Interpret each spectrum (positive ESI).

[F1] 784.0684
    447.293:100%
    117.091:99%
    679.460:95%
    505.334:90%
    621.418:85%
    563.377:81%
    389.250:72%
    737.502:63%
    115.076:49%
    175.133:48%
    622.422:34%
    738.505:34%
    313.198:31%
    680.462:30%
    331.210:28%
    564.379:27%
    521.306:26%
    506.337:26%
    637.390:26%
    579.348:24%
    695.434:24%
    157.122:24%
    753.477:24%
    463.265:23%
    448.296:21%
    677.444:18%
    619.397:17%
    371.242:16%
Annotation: By mass alone: 117.091 C6H13O2+, 115.076 C6H11O2+. RT 1781 s.

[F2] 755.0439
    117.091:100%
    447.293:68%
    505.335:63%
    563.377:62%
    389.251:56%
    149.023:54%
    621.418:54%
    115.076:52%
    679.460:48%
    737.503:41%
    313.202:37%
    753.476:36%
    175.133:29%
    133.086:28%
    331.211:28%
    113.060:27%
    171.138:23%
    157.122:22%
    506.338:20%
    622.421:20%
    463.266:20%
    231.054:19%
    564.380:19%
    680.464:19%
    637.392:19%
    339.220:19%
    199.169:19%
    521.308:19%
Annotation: By mass alone: 133.086 C6H13O3+, 117.091 C6H13O2+, 115.076 C6H11O2+, 113.060 C6H9O2+. Possible markers: 133.086 (polyethylene glycol unit). RT 1782 s.

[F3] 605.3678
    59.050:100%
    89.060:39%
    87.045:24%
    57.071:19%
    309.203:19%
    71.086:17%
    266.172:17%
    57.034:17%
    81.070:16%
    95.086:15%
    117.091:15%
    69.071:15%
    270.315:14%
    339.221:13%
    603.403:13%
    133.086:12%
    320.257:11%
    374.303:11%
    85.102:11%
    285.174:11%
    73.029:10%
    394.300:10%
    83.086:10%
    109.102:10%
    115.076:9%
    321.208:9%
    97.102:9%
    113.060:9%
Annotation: By mass alone: 133.086 C6H13O3+, 117.091 C6H13O2+, 115.076 C6H11O2+, 113.060 C6H9O2+, 109.102 C8H13+, 97.102 C7H13+, 95.086 C7H11+, 89.060 C4H9O2+, 87.045 C4H7O2+, 85.102 C6H13+, 83.086 C6H11+, 81.070 C6H9+, 73.029 C3H5O2+, 71.086 C5H11+, 69.071 C5H9+, 59.050 C3H7O+, 57.034 C3H5O+. Possible markers: 89.060 (polyethylene glycol unit). RT 1780 s.

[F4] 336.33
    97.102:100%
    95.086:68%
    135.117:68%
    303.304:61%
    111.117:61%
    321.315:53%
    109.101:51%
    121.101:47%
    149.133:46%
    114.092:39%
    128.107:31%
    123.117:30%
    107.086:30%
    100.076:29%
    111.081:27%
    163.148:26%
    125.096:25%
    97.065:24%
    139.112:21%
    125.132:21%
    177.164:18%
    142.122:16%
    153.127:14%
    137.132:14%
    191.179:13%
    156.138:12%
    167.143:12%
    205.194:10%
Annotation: By mass alone: 135.117 C10H15+, 125.132 C9H17+, 125.096 C8H13O+, 123.117 C9H15+, 121.101 C9H13+, 114.092 C6H12NO+, 111.117 C8H15+, 111.081 C7H11O+, 109.101 C8H13+, 107.086 C8H11+, 100.076 C5H10NO+, 97.102 C7H13+, 97.065 C6H9O+, 95.086 C7H11+. RT 1783 s.

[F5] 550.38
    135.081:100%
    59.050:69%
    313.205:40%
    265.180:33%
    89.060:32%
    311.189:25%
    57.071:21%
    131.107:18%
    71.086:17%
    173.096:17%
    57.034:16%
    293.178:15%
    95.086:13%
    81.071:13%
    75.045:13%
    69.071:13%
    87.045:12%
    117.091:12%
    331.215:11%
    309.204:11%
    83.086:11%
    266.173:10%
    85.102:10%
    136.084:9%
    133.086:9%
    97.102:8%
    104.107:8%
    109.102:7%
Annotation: By mass alone: 135.081 C9H11O+, 133.086 C6H13O3+, 131.107 C7H15O2+, 117.091 C6H13O2+, 109.102 C8H13+, 104.107 C5H14NO+, 97.102 C7H13+, 95.086 C7H11+, 89.060 C4H9O2+, 87.045 C4H7O2+, 85.102 C6H13+, 83.086 C6H11+, 81.071 C6H9+, 75.045 C3H7O2+, 71.086 C5H11+, 69.071 C5H9+, 59.050 C3H7O+, 57.071 C4H9+, 57.034 C3H5O+. Possible markers: 89.060 (polyethylene glycol unit). RT 1775 s.

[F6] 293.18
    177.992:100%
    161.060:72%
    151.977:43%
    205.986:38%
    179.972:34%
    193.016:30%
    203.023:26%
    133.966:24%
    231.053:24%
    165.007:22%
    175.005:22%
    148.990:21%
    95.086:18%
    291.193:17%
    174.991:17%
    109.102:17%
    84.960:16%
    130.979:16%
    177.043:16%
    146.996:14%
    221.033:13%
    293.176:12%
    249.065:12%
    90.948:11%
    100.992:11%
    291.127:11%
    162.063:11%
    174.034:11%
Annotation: By mass alone: 109.102 C8H13+, 95.086 C7H11+. RT 1782 s.

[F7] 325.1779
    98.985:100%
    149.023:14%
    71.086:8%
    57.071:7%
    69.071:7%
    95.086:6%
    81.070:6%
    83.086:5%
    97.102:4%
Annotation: By mass alone: 95.086 C7H11+, 83.086 C6H11+, 81.070 C6H9+, 71.086 C5H11+, 69.071 C5H9+. RT 1776 s.

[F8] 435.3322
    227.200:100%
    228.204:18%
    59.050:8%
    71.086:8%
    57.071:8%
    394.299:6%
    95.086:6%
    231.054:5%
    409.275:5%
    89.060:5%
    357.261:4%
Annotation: By mass alone: 95.086 C7H11+, 71.086 C5H11+, 59.050 C3H7O+, 57.071 C4H9+. RT 1775 s.

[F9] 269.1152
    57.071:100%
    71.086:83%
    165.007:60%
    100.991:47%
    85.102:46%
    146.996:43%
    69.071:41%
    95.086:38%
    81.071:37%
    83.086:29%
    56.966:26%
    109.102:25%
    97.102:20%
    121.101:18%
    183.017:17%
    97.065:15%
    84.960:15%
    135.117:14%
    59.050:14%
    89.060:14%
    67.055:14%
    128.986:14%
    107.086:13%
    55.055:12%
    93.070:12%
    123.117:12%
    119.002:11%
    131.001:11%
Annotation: By mass alone: 135.117 C10H15+, 123.117 C9H15+, 121.101 C9H13+, 109.102 C8H13+, 107.086 C8H11+, 97.102 C7H13+, 97.065 C6H9O+, 95.086 C7H11+, 93.070 C7H9+, 89.060 C4H9O2+, 85.102 C6H13+, 83.086 C6H11+, 81.071 C6H9+, 71.086 C5H11+, 69.071 C5H9+, 67.055 C5H7+, 59.050 C3H7O+, 57.071 C4H9+. RT 1780 s.

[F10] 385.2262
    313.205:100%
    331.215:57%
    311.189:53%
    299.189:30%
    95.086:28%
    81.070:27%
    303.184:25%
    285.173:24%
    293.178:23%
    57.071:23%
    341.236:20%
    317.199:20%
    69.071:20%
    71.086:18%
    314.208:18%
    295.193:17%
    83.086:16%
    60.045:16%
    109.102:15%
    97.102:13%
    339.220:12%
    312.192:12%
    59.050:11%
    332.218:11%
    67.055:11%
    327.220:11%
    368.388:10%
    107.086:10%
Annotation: By mass alone: 109.102 C8H13+, 107.086 C8H11+, 97.102 C7H13+, 95.086 C7H11+, 83.086 C6H11+, 81.070 C6H9+, 71.086 C5H11+, 69.071 C5H9+, 67.055 C5H7+, 60.045 C2H6NO+, 59.050 C3H7O+, 57.071 C4H9+. RT 1775 s.

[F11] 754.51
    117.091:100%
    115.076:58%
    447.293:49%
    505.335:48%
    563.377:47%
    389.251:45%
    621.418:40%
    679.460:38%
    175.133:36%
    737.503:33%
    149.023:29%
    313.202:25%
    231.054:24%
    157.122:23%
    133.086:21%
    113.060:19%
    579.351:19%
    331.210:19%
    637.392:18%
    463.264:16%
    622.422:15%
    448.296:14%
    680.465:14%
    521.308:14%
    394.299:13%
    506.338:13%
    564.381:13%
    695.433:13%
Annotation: By mass alone: 133.086 C6H13O3+, 117.091 C6H13O2+, 115.076 C6H11O2+, 113.060 C6H9O2+. Possible markers: 133.086 (polyethylene glycol unit). RT 1779 s.

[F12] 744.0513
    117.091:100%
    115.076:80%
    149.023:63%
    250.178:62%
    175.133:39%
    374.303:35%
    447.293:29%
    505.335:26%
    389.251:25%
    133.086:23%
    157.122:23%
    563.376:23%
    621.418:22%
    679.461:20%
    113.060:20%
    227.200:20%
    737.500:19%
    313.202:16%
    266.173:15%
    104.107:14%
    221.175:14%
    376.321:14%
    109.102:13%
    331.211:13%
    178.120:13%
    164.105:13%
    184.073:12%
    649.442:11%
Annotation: By mass alone: 133.086 C6H13O3+, 117.091 C6H13O2+, 115.076 C6H11O2+, 113.060 C6H9O2+, 109.102 C8H13+, 104.107 C5H14NO+. Possible markers: 133.086 (polyethylene glycol unit). RT 1777 s.

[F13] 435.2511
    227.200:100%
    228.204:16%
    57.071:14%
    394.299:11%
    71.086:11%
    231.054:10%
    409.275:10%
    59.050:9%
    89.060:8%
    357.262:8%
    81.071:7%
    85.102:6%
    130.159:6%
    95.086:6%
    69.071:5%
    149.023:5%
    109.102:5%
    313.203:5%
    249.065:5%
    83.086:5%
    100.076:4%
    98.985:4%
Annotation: By mass alone: 130.159 C8H20N+, 95.086 C7H11+, 89.060 C4H9O2+, 85.102 C6H13+, 81.071 C6H9+, 71.086 C5H11+, 69.071 C5H9+, 59.050 C3H7O+. RT 1778 s.

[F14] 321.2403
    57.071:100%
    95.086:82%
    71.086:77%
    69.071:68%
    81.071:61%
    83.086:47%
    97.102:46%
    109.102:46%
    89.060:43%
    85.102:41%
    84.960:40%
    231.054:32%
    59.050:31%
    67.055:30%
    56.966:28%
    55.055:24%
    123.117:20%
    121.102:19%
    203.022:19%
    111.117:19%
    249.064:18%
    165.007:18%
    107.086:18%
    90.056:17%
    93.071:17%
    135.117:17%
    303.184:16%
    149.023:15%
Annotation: By mass alone: 123.117 C9H15+, 121.102 C9H13+, 111.117 C8H15+, 109.102 C8H13+, 107.086 C8H11+, 97.102 C7H13+, 95.086 C7H11+, 93.071 C7H9+, 90.056 C3H8NO2+, 89.060 C4H9O2+, 85.102 C6H13+, 83.086 C6H11+, 81.071 C6H9+, 71.086 C5H11+, 69.071 C5H9+, 67.055 C5H7+. Possible markers: 89.060 (polyethylene glycol unit). RT 1773 s.

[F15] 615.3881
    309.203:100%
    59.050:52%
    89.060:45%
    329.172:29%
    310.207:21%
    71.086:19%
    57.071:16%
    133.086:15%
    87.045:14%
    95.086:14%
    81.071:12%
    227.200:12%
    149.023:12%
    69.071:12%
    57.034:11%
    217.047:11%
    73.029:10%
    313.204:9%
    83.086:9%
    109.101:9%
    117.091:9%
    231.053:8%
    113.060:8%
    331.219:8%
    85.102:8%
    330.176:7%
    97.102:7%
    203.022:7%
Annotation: By mass alone: 117.091 C6H13O2+, 113.060 C6H9O2+, 109.101 C8H13+, 97.102 C7H13+, 95.086 C7H11+, 89.060 C4H9O2+, 87.045 C4H7O2+, 85.102 C6H13+, 83.086 C6H11+, 81.071 C6H9+, 73.029 C3H5O2+, 71.086 C5H11+, 69.071 C5H9+, 59.050 C3H7O+. Possible markers: 89.060 (polyethylene glycol unit). RT 1774 s.

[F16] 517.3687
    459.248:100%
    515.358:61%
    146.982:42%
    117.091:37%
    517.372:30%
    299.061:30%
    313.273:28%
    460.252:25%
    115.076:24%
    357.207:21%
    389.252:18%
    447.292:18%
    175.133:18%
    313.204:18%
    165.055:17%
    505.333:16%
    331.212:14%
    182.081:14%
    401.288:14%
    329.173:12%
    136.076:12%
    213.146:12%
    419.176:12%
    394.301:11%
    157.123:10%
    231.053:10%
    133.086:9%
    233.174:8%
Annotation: By mass alone: 117.091 C6H13O2+, 115.076 C6H11O2+. RT 1779 s.

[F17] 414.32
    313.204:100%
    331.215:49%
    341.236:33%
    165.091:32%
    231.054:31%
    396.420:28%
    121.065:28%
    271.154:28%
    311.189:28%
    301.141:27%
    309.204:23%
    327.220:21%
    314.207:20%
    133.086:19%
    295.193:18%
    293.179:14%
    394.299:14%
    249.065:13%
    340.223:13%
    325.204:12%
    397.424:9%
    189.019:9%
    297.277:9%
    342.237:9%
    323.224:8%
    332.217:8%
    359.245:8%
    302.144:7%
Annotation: By mass alone: 133.086 C6H13O3+, 121.065 C8H9O+. Possible markers: 133.086 (polyethylene glycol unit). RT 1782 s.

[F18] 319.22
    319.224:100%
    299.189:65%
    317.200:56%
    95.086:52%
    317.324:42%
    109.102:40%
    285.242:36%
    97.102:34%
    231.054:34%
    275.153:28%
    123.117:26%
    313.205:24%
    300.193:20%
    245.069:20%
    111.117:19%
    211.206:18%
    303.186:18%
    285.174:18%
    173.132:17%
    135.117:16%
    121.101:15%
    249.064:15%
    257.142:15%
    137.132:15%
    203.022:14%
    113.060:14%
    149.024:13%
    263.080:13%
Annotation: By mass alone: 137.132 C10H17+, 135.117 C10H15+, 123.117 C9H15+, 121.101 C9H13+, 113.060 C6H9O2+, 111.117 C8H15+, 109.102 C8H13+, 97.102 C7H13+, 95.086 C7H11+. RT 1773 s.

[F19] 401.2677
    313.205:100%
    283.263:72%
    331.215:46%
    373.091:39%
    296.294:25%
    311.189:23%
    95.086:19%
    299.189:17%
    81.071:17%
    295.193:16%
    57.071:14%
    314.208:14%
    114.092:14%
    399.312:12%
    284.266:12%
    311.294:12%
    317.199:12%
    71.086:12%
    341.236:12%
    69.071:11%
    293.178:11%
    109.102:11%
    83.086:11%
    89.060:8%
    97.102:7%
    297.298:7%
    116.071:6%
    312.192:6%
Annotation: By mass alone: 116.071 C5H10NO2+, 114.092 C6H12NO+, 109.102 C8H13+, 97.102 C7H13+, 95.086 C7H11+, 89.060 C4H9O2+, 83.086 C6H11+, 81.071 C6H9+, 71.086 C5H11+, 69.071 C5H9+, 57.071 C4H9+. RT 1775 s.

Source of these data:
Sample origin: Theonella swinhoei
Instrument: Q Exactive
Preparation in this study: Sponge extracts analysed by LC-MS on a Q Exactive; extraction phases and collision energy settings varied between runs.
Project: Theonella swinhoei (white chemotype)
MassIVE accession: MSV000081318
